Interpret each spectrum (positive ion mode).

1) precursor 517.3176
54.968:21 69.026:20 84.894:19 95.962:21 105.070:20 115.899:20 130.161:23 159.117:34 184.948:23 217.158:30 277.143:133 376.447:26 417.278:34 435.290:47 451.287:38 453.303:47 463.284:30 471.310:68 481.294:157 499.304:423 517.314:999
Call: Ion C30H45O7+, likely [M+H]+ of C30H44O7; structure open. Observed at 5.4 min.
Peak formulas, by exact mass: 105.070: C8H9+ | 159.117: C12H15+ | 217.158: C15H21O+ | 277.143: C16H21O4+ | 417.278: C29H37O2+ loss of CH8O5 | 435.290: C29H39O3+ loss of CH6O4 | 451.287: C29H39O4+ loss of CH6O3 | 453.303: C29H41O4+ loss of CH2O2 + H2O | 463.284: C30H39O4+ loss of 3 H2O | 471.310: C29H43O5+ loss of CH2O2 | 481.294: C30H41O5+ loss of 2 H2O | 499.304: C30H43O6+ loss of H2O | 517.314: precursor

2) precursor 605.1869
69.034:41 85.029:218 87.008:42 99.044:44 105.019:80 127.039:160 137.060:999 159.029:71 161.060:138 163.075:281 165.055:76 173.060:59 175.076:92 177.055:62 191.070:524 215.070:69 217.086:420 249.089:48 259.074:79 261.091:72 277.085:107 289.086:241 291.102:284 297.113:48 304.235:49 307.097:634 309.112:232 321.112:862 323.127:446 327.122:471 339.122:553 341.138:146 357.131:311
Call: Ion C29H33O14+, likely [M+H]+ of C29H32O14; structure open. Observed at 5.3 min.
Peak formulas, by exact mass: 69.034: C4H5O+ | 85.029: C4H5O2+ | 87.008: C3H3O3+ | 99.044: C5H7O2+ | 105.019: C3H5O4+ | 127.039: C6H7O3+ | 137.060: C8H9O2+ | 159.029: C6H7O5+ | 161.060: C10H9O2+ | 163.075: C10H11O2+ | 165.055: C9H9O3+ | 173.060: C11H9O2+ | 175.076: C11H11O2+ | 177.055: C10H9O3+ | 191.070: C11H11O3+ | 215.070: C13H11O3+ | 217.086: C13H13O3+ | 261.091: C18H13O2+ | 277.085: C18H13O3+ | 289.086: C19H13O3+ | 291.102: C19H15O3+ | 297.113: C18H17O4+ | 307.097: C19H15O4+ | 309.112: C19H17O4+ | 321.112: C20H17O4+ | 323.127: C20H19O4+ | 327.122: C19H19O5+ | 339.122: C20H19O5+ | 341.138: C20H21O5+

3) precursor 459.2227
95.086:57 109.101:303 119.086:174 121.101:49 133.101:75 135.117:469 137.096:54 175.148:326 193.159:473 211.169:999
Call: [M+H]+ of C22H34O10; a weak lead is CC1=CC(=O)CC(C)(C)C1CCC(C)OC1OC(COC(=O)CC(=O)O)C(O)C(O)C1O or something close to it. Class: Fatty Acyls. Observed at 5.2 min.
Peak formulas, by exact mass: 95.086: C7H11+ | 109.101: C8H13+ | 119.086: C9H11+ | 121.101: C9H13+ | 133.101: C10H13+ | 135.117: C10H15+ | 137.096: C9H13O+ | 175.148: C13H19+ | 193.159: C13H21O+ | 211.169: C13H23O2+
Candidates for C22H34O10 [M+H]+, with the chance of each: CC1=CC(=O)CC(C)(C)C1CCC(C)OC1OC(COC(=O)CC(=O)O)C(O)C(O)C1O (0.70) | not listed (0.30)

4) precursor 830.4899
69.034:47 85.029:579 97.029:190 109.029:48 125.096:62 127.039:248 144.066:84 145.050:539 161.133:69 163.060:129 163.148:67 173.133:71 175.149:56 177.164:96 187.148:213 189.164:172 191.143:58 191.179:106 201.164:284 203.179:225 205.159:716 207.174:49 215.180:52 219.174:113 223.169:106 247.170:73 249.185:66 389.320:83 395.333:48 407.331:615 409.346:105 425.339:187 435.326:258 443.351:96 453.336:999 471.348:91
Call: [M+NH4]+ of C42H68O15; a weak lead is CC1(C)CCC2(C(=O)OC3OC(CO)C(O)C(O)C3OC3OC(CO)C(O)C(O)C3O)CCC3(C)C(=CCC4C5(C)CC(O)C(O)C(C)(C)C5CCC43C)C2C1O or something close to it. Observed at 5.3 min.
Peak formulas, by exact mass: 69.034: C4H5O+ | 85.029: C4H5O2+ | 97.029: C5H5O2+ | 109.029: C6H5O2+ | 125.096: C8H13O+ | 127.039: C6H7O3+ | 145.050: C6H9O4+ | 161.133: C12H17+ | 163.060: C6H11O5+ | 163.148: C12H19+ | 173.133: C13H17+ | 175.149: C13H19+ | 177.164: C13H21+ | 187.148: C14H19+ | 189.164: C14H21+ | 191.143: C13H19O+ | 191.179: C14H23+ | 201.164: C15H21+ | 203.179: C15H23+ | 205.159: C14H21O+ | 207.174: C14H23O+ | 215.180: C16H23+ | 219.174: C15H23O+ | 223.169: C14H23O2+ | 247.170: C16H23O2+ | 249.185: C16H25O2+ | 389.320: C29H41+ | 395.333: C28H43O+ | 407.331: C29H43O+ | 409.346: C29H45O+ | 435.326: C30H43O2+ | 443.351: C29H47O3+ | 453.336: C30H45O3+ | 471.348: C30H47O4+
Candidates for C42H68O15 [M+NH4]+, with the chance of each: CC1(C)CCC2(C(=O)OC3OC(CO)C(O)C(O)C3OC3OC(CO)C(O)C(O)C3O)CCC3(C)C(=CCC4C5(C)CC(O)C(O)C(C)(C)C5CCC43C)C2C1O (0.33) | CC1(C)CCC2(C(=O)OC3OC(COC4OC(CO)C(O)C(O)C4O)C(O)C(O)C3O)CCC3(C)C(=CCC4C5(C)CC(O)C(O)C(C)(C)C5CCC43C)C2C1O (0.03) | not listed (0.64)

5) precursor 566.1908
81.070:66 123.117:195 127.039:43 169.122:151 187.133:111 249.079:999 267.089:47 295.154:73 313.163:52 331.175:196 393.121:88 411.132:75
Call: By mass alone: 123.117 C9H15+, 81.070 C6H9+. Tentative formulas, best first: C23H36NO13S+ (100% of fragment height). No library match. Observed at 5.0 min.

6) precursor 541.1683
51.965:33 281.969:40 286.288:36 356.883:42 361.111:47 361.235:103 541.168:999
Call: Best ion formula, uncertain: C26H30NaO11+. A better scan would help confirm this. Observed at 5.2 min.

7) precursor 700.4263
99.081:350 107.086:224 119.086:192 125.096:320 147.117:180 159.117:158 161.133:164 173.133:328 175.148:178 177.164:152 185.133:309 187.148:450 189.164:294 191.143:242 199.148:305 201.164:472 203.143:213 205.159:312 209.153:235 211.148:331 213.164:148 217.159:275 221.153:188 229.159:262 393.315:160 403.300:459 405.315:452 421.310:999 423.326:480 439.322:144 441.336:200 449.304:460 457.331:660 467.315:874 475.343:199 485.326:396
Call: The ion is C36H62NO12+. Class: Prenol lipids. Observed at 5.0 min.
Peak formulas, by exact mass: 99.081: C6H11O+ | 107.086: C8H11+ | 119.086: C9H11+ | 125.096: C8H13O+ | 147.117: C11H15+ | 159.117: C12H15+ | 161.133: C12H17+ | 173.133: C13H17+ | 175.148: C13H19+ | 177.164: C13H21+ | 185.133: C14H17+ | 187.148: C14H19+ | 189.164: C14H21+ | 191.143: C13H19O+ | 199.148: C15H19+ | 201.164: C15H21+ | 203.143: C14H19O+ | 205.159: C14H21O+ | 209.153: C13H21O2+ | 211.148: C16H19+ | 213.164: C16H21+ | 217.159: C15H21O+ | 221.153: C14H21O2+ | 229.159: C16H21O+ | 441.336: C29H45O3+ | 457.331: C29H45O4+ | 475.343: C29H47O5+

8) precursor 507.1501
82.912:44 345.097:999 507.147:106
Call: Best ion formula, uncertain: C24H27O12+. Class: Flavonoids. Observed at 5.5 min.
Peak formulas, by exact mass: 345.097: C18H17O7+ loss of C6H10O5 | 507.147: precursor
Candidates for C24H26O12 [M+H]+, with the chance of each: COc1cc2oc(-c3ccc(OC4OC(CO)C(O)C(O)C4O)cc3)c(OC)c(=O)c2c(O)c1OC (0.06) | COc1cc(O)c2c(=O)cc(-c3cc(OC)c(OC4OC(CO)C(O)C(O)C4O)c(OC)c3)oc2c1 (0.06) | Lethedoside c, COc1cc(OC2OC(CO)C(O)C(O)C2O)c2c(=O)cc(-c3cc(O)c(OC)c(OC)c3)oc2c1 (0.05) | COc1cc(O)c2c(=O)c(OC)c(-c3ccc(OC)c(OC4OC(CO)C(O)C(O)C4O)c3)oc2c1 (0.04) | COc1cc(-c2cc(=O)c3c(O)cc(OC4OC(CO)C(O)C(O)C4O)cc3o2)cc(OC)c1OC (0.03) | not listed (0.76)

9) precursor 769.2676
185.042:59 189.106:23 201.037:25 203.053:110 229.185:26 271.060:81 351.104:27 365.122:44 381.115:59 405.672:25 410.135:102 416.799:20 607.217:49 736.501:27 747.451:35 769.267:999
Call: Best ion formula, uncertain: C37H46NaO16+. Observed at 5.1 min.
Peak formulas, by exact mass: 185.042: C6H10NaO5+ | 201.037: C6H10NaO6+ | 203.053: C6H12NaO6+ | 271.060: C15H11O5+ | 351.104: C15H20NaO8+ | 381.115: C16H22NaO9+ | 769.267: precursor

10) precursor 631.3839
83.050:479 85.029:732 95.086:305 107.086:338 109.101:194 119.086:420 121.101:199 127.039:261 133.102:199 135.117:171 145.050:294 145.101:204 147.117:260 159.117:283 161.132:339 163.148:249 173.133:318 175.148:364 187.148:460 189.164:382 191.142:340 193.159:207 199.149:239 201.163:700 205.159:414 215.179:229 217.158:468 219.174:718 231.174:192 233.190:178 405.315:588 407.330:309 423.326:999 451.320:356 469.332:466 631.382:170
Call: Ion C36H55O9+, likely [M+H]+ of C36H54O9; structure open. Class: Prenol lipids. Observed at 5.0 min.
Peak formulas, by exact mass: 83.050: C5H7O+ | 85.029: C4H5O2+ | 95.086: C7H11+ | 107.086: C8H11+ | 109.101: C8H13+ | 119.086: C9H11+ | 121.101: C9H13+ | 127.039: C6H7O3+ | 133.102: C10H13+ | 135.117: C10H15+ | 145.050: C6H9O4+ | 145.101: C11H13+ | 147.117: C11H15+ | 159.117: C12H15+ | 161.132: C12H17+ | 163.148: C12H19+ | 173.133: C13H17+ | 175.148: C13H19+ | 187.148: C14H19+ | 189.164: C14H21+ | 191.142: C13H19O+ | 193.159: C13H21O+ | 199.149: C15H19+ | 201.163: C15H21+ | 205.159: C14H21O+ | 215.179: C16H23+ | 217.158: C15H21O+ | 219.174: C15H23O+ | 231.174: C16H23O+ | 233.190: C16H25O+ | 405.315: C29H41O+ | 407.330: C29H43O+ | 423.326: C29H43O2+ | 451.320: C30H43O3+ loss of C6H12O6 | 469.332: C30H45O4+ loss of C6H10O5 | 631.382: precursor

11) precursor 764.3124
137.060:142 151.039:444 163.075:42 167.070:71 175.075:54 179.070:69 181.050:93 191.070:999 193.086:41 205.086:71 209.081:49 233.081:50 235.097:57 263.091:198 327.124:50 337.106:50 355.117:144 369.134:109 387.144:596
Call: [M+NH4]+ of C37H46O16; a weak lead is COc1cc(C2OC(c3cc(OC)c(OC(CO)C(O)c4ccc(OC5OC(CO)C(O)C(O)C5O)c(OC)c4)c(OC)c3)C3COCC23)ccc1O or something close to it. Class: Lignan glycosides. Observed at 5.0 min.
Peak formulas, by exact mass: 137.060: C8H9O2+ | 151.039: C8H7O3+ | 163.075: C10H11O2+ | 167.070: C9H11O3+ | 175.075: C11H11O2+ | 179.070: C10H11O3+ | 181.050: C9H9O4+ | 191.070: C11H11O3+ | 193.086: C11H13O3+ | 205.086: C12H13O3+ | 209.081: C11H13O4+ | 233.081: C13H13O4+ | 235.097: C13H15O4+ | 263.091: C14H15O5+ | 327.124: C19H19O5+ | 337.106: C20H17O5+ | 355.117: C20H19O6+ | 369.134: C21H21O6+ | 387.144: C21H23O7+

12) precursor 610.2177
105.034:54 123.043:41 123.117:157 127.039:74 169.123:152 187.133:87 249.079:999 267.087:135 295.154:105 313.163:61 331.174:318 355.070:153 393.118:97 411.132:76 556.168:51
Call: By mass alone: 169.123 C10H17O2+, 127.039 C6H7O3+, 123.117 C9H15+. No confident formula. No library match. Observed at 5.2 min.

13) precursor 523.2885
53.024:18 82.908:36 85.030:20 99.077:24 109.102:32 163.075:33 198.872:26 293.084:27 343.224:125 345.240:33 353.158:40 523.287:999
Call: Best ion formula, uncertain: C26H44NaO9+. Observed at 5.3 min.
Peak formulas, by exact mass: 109.102: C8H13+ | 163.075: C10H11O2+ | 293.084: C9H18NaO9+ | 343.224: C20H32NaO3+ loss of C6H12O6 | 345.240: C20H34NaO3+ loss of C6H10O6 | 523.287: precursor

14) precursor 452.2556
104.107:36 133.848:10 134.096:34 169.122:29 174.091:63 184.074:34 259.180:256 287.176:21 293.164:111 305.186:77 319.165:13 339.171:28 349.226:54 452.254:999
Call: Ion C26H34N3O4+, likely [M+H]+ of C26H33N3O4; structure open. Class: Carboxylic acids and derivatives. Observed at 5.3 min.
Peak formulas, by exact mass: 104.107: C5H14NO+ | 134.096: C9H12N+ | 169.122: C10H17O2+ | 174.091: C11H12NO+ | 184.074: C9H12O4+• | 259.180: C16H23N2O+ loss of C10H11NO3 | 287.176: C17H23N2O2+ loss of C9H11NO2 | 293.164: C19H21N2O+ loss of C7H13NO3 | 305.186: C17H25N2O3+ loss of C9H9NO | 319.165: C17H23N2O4+ loss of C9H11N | 339.171: C20H23N2O3+ loss of C6H11NO | 349.226: C20H31NO4+• | 452.254: precursor

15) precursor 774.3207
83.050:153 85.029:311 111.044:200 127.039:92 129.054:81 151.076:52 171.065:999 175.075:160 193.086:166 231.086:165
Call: By mass alone: 127.039 C6H7O3+, 111.044 C6H7O2+, 85.029 C4H5O2+, 83.050 C5H7O+. No confident formula. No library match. Observed at 4.9 min.

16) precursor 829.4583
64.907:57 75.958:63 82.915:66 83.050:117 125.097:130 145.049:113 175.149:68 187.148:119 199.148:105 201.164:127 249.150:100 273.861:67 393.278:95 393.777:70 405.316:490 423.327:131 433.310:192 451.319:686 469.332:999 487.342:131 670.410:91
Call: [M+H]+ of C42H68O16; a weak lead is CC1(C)CCC2(C(=O)OC3OC(CO)C(O)C(O)C3O)CCC3(C)C(=CCC4C5(C)CC(O)C(OC6OC(CO)C(O)C(O)C6O)C(C)(CO)C5CCC43C)C2C1O or something close to it. Observed at 5.0 min.
Peak formulas, by exact mass: 83.050: C5H7O+ | 125.097: C8H13O+ | 145.049: C6H9O4+ | 175.149: C13H19+ | 187.148: C14H19+ | 199.148: C15H19+ | 201.164: C15H21+ | 249.150: C15H21O3+ | 393.278: C27H37O2+ | 405.316: C29H41O+ | 423.327: C29H43O2+ | 433.310: C30H41O2+ | 451.319: C30H43O3+ | 469.332: C30H45O4+ | 487.342: C30H47O5+

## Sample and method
Organism or sample type: Nepeta x faassenii
Instrument: Orbitrap Fusion
This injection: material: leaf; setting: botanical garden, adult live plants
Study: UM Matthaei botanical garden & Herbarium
